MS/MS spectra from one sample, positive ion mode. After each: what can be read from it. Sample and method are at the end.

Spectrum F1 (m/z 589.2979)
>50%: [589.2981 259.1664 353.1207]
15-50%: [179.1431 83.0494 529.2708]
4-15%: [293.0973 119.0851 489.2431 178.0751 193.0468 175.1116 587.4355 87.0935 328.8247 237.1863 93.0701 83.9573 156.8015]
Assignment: Small ions: 93.0701 C7H9+, 83.0494 C5H7O+. RT = 5.5 min

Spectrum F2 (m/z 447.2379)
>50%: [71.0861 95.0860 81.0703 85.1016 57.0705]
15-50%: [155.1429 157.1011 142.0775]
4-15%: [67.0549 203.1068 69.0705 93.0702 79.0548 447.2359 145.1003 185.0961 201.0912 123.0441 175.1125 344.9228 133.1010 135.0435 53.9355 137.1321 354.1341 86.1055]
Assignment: Small ions: 157.1011 C12H13+, 155.1429 C10H19O+, 133.1010 C10H13+, 123.0441 C7H7O2+, 95.0860 C7H11+, 93.0702 C7H9+, 85.1016 C6H13+, 81.0703 C6H9+, 79.0548 C6H7+, 71.0861 C5H11+, 69.0705 C5H9+. RT = 5.9 min

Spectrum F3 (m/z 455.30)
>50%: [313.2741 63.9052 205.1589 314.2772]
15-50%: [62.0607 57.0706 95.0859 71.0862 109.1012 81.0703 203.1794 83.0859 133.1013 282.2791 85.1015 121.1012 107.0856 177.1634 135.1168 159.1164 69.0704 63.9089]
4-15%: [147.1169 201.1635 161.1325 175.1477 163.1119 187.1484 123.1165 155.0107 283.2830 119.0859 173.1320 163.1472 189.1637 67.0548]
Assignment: Small ions: 163.1119 C11H15O+, 161.1325 C12H17+, 147.1169 C11H15+, 135.1168 C10H15+, 133.1013 C10H13+, 121.1012 C9H13+, 119.0859 C9H11+, 109.1012 C8H13+, 107.0856 C8H11+, 95.0859 C7H11+, 85.1015 C6H13+, 83.0859 C6H11+, 81.0703 C6H9+, 69.0704 C5H9+, 67.0548 C5H7+. RT = 6.0 min

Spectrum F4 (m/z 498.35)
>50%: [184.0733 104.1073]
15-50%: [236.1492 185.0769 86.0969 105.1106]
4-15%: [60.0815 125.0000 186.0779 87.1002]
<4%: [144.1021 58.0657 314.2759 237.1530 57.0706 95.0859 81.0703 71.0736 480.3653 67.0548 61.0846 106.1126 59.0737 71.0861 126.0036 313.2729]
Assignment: Small ions: 104.1073 C5H14NO+, 86.0969 C5H12N+. Possible markers: 104.1073 (choline). RT = 6.0 min

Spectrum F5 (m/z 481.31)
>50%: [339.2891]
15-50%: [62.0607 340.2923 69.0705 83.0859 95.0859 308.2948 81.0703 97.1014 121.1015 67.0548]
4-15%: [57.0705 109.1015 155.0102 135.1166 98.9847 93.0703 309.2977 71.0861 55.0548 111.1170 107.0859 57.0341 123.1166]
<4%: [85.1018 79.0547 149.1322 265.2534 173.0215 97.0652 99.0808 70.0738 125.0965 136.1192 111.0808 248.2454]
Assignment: Small ions: 135.1166 C10H15+, 123.1166 C9H15+, 121.1015 C9H13+, 111.1170 C8H15+, 109.1015 C8H13+, 107.0859 C8H11+, 97.1014 C7H13+, 95.0859 C7H11+, 93.0703 C7H9+, 83.0859 C6H11+, 81.0703 C6H9+, 71.0861 C5H11+, 67.0548 C5H7+. RT = 6.2 min

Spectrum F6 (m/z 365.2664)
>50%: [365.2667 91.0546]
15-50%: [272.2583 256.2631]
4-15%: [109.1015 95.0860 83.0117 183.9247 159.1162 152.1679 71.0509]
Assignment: Small ions: 109.1015 C8H13+, 95.0860 C7H11+, 91.0546 C7H7+. Possible markers: 91.0546 (benzyl or tropylium). RT = 6.2 min

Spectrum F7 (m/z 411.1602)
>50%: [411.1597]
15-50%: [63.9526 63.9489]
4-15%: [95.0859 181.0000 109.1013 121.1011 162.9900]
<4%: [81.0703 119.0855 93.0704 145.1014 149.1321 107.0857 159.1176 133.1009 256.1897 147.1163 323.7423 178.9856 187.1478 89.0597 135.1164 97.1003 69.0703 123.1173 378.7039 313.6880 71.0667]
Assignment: Small ions: 145.1014 C11H13+, 133.1009 C10H13+, 123.1173 C9H15+, 121.1011 C9H13+, 119.0855 C9H11+, 109.1013 C8H13+, 107.0857 C8H11+, 95.0859 C7H11+, 93.0704 C7H9+, 89.0597 C4H9O2+, 81.0703 C6H9+, 69.0703 C5H9+. RT = 6.4 min

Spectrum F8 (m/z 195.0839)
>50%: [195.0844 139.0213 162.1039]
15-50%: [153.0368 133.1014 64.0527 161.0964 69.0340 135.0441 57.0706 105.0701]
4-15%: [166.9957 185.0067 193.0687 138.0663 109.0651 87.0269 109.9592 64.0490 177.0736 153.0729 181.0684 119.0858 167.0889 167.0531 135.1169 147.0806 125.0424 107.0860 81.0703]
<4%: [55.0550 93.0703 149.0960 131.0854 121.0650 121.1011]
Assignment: Small ions: 135.1169 C10H15+, 133.1014 C10H13+, 119.0858 C9H11+, 109.0651 C7H9O+, 105.0701 C8H9+, 69.0340 C4H5O+. RT = 6.4 min

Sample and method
Organism or sample type: Euphorbiaceae
Acquired on: Q-Exactive Plus
Preparation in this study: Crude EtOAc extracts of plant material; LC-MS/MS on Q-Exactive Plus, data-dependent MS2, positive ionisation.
Setting: New Caledonia
Method: Q-Exactive Plus, ddMS2, positive mode
Material: plant crude extract
Extract: ethyl acetate
Data set: New Caledonian Euphorbiaceae part2
Repository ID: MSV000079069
